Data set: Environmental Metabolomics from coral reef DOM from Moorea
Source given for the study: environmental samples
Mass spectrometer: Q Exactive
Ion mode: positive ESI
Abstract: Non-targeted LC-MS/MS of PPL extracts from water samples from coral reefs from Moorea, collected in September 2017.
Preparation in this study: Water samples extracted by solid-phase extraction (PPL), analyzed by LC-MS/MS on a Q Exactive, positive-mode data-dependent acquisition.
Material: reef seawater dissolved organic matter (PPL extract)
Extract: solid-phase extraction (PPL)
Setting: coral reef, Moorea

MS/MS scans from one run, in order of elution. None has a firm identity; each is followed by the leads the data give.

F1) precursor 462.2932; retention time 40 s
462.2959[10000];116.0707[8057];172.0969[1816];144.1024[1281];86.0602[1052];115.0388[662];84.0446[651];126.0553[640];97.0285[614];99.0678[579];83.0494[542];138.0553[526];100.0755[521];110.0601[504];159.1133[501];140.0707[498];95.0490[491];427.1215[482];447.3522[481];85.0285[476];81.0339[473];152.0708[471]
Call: Small ions: 172.0969 C8H14NO3+, 159.1133 C7H15N2O2+, 152.0708 C8H10NO2+, 144.1024 C7H14NO2+, 140.0707 C7H10NO2+, 138.0553 C7H8NO2+, 126.0553 C6H8NO2+, 116.0707 C5H10NO2+, 115.0388 C5H7O3+, 110.0601 C6H8NO+, 100.0755 C5H10NO+, 97.0285 C5H5O2+, 95.0490 C6H7O+, 86.0602 C4H8NO+, 85.0285 C4H5O2+, 84.0446 C4H6NO+, 83.0494 C5H7O+, 81.0339 C5H5O+. No confident formula. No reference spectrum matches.

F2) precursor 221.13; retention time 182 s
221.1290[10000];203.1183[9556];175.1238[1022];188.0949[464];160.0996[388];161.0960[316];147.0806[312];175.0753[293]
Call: No confident formula. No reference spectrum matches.

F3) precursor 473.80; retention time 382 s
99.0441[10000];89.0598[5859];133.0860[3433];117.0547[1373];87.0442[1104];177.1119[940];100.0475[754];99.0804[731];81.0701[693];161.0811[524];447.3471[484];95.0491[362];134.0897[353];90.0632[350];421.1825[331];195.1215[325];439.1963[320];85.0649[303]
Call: Small ions: 161.0811 C7H13O4+, 133.0860 C6H13O3+, 117.0547 C5H9O3+, 99.0804 C6H11O+, 99.0441 C5H7O2+, 89.0598 C4H9O2+, 87.0442 C4H7O2+, 81.0701 C6H9+. Possible markers: 133.0860 (polyethylene glycol unit), 89.0598 (polyethylene glycol unit). No confident formula. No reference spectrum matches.

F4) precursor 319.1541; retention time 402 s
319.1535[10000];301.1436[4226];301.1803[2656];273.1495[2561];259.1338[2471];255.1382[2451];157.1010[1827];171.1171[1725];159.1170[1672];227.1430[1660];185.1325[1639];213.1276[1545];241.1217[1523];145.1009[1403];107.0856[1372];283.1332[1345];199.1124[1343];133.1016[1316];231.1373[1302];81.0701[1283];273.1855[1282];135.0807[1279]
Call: Small ions: 171.1171 C13H15+, 159.1170 C12H15+, 157.1010 C12H13+, 145.1009 C11H13+, 135.0807 C9H11O+, 133.1016 C10H13+, 107.0856 C8H11+, 81.0701 C6H9+. No confident formula. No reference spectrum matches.

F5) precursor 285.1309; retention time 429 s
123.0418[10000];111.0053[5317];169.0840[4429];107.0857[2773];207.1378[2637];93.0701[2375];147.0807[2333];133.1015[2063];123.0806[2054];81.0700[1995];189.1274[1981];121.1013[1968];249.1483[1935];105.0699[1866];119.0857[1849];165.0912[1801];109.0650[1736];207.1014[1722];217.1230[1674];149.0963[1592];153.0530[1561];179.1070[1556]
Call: Small ions: 149.0963 C10H13O+, 133.1015 C10H13+, 123.0806 C8H11O+, 121.1013 C9H13+, 119.0857 C9H11+, 109.0650 C7H9O+, 107.0857 C8H11+, 105.0699 C8H9+, 93.0701 C7H9+, 81.0700 C6H9+. No confident formula. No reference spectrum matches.

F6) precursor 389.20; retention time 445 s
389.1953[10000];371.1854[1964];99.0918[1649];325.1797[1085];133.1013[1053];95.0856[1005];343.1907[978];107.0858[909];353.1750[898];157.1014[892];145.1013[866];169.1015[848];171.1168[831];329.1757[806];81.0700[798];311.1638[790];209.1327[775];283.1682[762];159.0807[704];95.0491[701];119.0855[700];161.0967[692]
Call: Ion C18H30NO8+, likely [M+NH4]+ of C18H26O8; structure open. The selected precursor is its M+1 isotope peak. Estimated probability 0.78.

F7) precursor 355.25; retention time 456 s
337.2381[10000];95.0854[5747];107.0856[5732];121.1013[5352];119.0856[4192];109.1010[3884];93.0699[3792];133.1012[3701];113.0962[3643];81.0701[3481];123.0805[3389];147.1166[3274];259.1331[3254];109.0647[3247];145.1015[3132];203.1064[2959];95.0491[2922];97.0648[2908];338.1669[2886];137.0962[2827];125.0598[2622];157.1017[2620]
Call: Small ions: 147.1166 C11H15+, 145.1015 C11H13+, 137.0962 C9H13O+, 133.1012 C10H13+, 125.0598 C7H9O2+, 123.0805 C8H11O+, 121.1013 C9H13+, 119.0856 C9H11+, 113.0962 C7H13O+, 109.1010 C8H13+, 109.0647 C7H9O+, 107.0856 C8H11+, 97.0648 C6H9O+, 95.0854 C7H11+, 95.0491 C6H7O+, 93.0699 C7H9+, 81.0701 C6H9+. No confident formula. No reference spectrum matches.

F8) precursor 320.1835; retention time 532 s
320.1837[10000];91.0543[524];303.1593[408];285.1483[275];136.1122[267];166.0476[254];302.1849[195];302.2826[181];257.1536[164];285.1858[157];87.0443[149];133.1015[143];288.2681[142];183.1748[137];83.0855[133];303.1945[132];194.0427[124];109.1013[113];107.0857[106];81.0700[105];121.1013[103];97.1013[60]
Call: Small ions: 136.1122 C9H14N+, 133.1015 C10H13+, 121.1013 C9H13+, 109.1013 C8H13+, 107.0857 C8H11+, 97.1013 C7H13+, 91.0543 C7H7+, 87.0443 C4H7O2+, 83.0855 C6H11+, 81.0700 C6H9+. Possible markers: 91.0543 (benzyl or tropylium). No confident formula. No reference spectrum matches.
